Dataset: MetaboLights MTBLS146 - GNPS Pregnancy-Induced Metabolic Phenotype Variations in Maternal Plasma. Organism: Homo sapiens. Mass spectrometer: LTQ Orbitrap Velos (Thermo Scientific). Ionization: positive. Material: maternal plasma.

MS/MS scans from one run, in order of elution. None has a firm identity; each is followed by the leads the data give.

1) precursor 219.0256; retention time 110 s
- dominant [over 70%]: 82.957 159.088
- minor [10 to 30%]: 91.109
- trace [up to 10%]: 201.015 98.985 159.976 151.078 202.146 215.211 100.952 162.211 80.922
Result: Likely inorganic or metal-containing ion. This scan alone may not settle the call. (p = 0.78)

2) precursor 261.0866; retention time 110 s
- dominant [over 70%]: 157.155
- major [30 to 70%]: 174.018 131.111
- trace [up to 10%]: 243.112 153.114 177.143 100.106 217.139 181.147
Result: The ion is C8H18N2NaO4S+. This scan alone may not settle the call. Much of the strong signal is not assigned to this ion.

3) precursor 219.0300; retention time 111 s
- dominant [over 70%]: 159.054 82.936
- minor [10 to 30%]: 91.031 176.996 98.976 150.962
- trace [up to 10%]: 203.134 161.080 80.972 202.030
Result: Likely inorganic or metal-containing ion. This scan alone may not settle the call. (p = 0.78)

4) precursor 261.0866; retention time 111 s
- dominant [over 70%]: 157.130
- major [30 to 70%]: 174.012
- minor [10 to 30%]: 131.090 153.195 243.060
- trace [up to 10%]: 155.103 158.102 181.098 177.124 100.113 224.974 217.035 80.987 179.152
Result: The ion is C8H18N2NaO4S+. This scan alone may not settle the call.

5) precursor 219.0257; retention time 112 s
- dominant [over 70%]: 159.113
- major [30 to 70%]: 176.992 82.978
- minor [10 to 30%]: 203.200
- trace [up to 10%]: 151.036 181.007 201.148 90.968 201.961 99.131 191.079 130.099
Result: Likely inorganic or metal-containing ion. This scan alone may not settle the call. (p = 0.78)

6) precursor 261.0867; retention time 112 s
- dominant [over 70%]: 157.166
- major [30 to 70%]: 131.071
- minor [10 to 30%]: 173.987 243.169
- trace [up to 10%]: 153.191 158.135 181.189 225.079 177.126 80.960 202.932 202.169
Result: The ion is C8H18N2NaO4S+. This scan alone may not settle the call. Much of the strong signal is not assigned to this ion.

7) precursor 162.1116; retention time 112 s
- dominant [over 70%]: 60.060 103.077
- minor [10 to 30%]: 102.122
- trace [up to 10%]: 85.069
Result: Ion formula probably C7H16NO3+. Much of the strong signal is not assigned to this ion.

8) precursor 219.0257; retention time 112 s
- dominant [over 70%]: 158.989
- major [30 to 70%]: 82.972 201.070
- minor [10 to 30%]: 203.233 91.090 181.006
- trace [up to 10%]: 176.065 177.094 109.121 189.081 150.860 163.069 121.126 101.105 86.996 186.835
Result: Likely inorganic or metal-containing ion. This scan alone may not settle the call. (p = 0.77)

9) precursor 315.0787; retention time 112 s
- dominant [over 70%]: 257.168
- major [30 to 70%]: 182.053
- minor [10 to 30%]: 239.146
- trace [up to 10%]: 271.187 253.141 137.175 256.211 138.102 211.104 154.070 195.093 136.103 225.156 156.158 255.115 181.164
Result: The ion is C10H16N2NaO8+. This scan alone may not settle the call. Much of the strong signal is not assigned to this ion.

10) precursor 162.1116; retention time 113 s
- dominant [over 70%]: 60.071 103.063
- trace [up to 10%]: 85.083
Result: Ion formula probably C7H16NO3+. Much of the strong signal is not assigned to this ion.

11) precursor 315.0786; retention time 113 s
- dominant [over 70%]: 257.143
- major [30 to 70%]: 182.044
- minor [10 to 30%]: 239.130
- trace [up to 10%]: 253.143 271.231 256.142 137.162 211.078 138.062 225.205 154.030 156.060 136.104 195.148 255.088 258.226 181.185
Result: The ion is C10H16N2NaO8+. This scan alone may not settle the call. Much of the strong signal is not assigned to this ion.

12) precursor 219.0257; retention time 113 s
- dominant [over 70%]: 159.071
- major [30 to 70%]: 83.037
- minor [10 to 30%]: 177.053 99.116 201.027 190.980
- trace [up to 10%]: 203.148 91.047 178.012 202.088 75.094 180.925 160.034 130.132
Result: Likely inorganic or metal-containing ion. This scan alone may not settle the call. (p = 0.78)

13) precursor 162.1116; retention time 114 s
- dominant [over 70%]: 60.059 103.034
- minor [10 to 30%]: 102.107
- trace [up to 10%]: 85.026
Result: Ion formula probably C7H16NO3+. This scan alone may not settle the call. Much of the strong signal is not assigned to this ion.

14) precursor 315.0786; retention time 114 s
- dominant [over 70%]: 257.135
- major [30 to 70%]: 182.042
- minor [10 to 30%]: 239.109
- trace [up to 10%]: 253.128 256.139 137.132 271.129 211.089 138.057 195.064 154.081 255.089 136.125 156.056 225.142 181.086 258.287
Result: Ion formula probably C10H16N2NaO8+. This scan alone may not settle the call. Much of the strong signal is not assigned to this ion.

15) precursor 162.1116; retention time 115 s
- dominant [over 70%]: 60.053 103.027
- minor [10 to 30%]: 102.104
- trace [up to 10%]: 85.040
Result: The ion is C7H16NO3+. This scan alone may not settle the call.

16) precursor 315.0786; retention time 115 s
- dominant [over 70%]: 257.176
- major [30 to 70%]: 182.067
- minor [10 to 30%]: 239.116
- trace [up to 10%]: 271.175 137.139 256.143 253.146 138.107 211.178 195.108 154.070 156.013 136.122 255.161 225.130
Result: Ion formula probably C10H16N2NaO8+. This scan alone may not settle the call. Much of the strong signal is not assigned to this ion.
